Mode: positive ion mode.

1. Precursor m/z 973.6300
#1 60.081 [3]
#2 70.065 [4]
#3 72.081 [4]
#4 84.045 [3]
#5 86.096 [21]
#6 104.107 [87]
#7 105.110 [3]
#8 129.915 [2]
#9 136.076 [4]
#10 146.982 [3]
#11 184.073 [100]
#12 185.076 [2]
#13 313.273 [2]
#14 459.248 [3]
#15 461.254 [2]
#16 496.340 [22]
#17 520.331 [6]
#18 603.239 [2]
Fragments with one fitting formula: 104.107 C5H14NO+, 86.096 C5H12N+. Often a marker: 104.107 (choline); isomers are possible. RT = 6.1 min

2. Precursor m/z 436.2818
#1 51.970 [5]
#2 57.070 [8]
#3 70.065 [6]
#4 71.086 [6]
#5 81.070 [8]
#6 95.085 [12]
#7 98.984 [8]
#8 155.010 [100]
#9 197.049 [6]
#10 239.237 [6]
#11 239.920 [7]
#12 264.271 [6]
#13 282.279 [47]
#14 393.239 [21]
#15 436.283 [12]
Probably LPE 16:0, C21H44NO7P, as [M+H-H2O]+. RT = 6.1 min.
Peak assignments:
57.070 = C4H9+
70.065 = C4H8N+
71.086 = C5H11+
81.070 = C6H9+
95.085 = C7H11+
98.984 = H4O4P+
155.010 = C3H8O5P+
239.237 = C16H31O+
282.279 = C18H36NO+
393.239 = C19H38O6P+ loss of C2H5N
436.283 = precursor

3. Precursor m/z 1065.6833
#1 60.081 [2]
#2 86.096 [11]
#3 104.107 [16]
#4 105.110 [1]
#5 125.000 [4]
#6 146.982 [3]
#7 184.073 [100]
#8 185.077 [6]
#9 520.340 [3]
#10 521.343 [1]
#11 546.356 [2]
Probably LPC 18:1, C26H52NO7P, as [2M+Na]+. Another ion of the same compound would help confirm this. RT = 6.1 min.
Peak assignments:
86.096 = C5H12N+
104.107 = C5H14NO+

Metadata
Source: Mus musculus
Instrument: Q Exactive
Extract: methanol-water (1:1)
Method: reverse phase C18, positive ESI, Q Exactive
Material: duodenum
Title: ABX 3D Mouse Plates 1-16
